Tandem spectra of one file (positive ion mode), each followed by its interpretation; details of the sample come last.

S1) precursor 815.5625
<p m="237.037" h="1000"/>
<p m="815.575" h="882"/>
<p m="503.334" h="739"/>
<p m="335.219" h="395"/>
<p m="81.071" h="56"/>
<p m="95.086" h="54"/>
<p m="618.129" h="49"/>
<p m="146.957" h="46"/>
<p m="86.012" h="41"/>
Small ions: 95.086 C7H11+, 81.071 C6H9+. Formula: undetermined. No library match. Observed at 678 s.

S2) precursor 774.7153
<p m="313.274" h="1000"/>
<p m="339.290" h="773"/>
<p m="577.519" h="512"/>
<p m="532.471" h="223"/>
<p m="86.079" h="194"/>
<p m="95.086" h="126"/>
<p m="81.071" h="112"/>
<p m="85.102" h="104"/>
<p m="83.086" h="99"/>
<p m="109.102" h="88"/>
Small ions: 109.102 C8H13+, 95.086 C7H11+, 85.102 C6H13+, 83.086 C6H11+, 81.071 C6H9+. Formula: undetermined. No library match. Observed at 805 s.

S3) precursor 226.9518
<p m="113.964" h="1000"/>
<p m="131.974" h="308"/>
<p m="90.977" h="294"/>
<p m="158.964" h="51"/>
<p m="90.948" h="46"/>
Likely inorganic or metal-containing ion. (p = 0.65). Observed at 900 s.

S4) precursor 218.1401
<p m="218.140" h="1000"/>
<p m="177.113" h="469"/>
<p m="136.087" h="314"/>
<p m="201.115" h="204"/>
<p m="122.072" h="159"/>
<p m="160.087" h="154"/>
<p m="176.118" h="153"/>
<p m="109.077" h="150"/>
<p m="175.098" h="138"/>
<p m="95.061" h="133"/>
Tentative composition C11H16N5+. The call may need more than this one scan. (p = 0.83). Observed at 824 s.
Annotated peaks: 218.140 = C11H16N5+ precursor; 201.115 = C11H13N4+ (loss of NH3); 176.118 = C10H14N3+ (loss of CH2N2); 175.098 = C9H11N4+ (loss of C2H5N); 160.087 = C9H10N3+ (loss of C2H6N2); 136.087 = C7H10N3+ (loss of C4H6N2); 122.072 = C6H8N3+ (loss of C5H8N2); 109.077 = C6H9N2+; 95.061 = C5H7N2+

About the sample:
Sample origin: Mus musculus
Mass spectrometer: Q Exactive
Study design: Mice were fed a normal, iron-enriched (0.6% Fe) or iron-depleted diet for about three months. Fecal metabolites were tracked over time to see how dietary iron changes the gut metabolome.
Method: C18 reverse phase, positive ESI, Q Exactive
Health: healthy
Treatment: iron-enriched diet (0.6% Fe)
Extract: methanol-water (4:1)
Material: feces
Time: day 75
Data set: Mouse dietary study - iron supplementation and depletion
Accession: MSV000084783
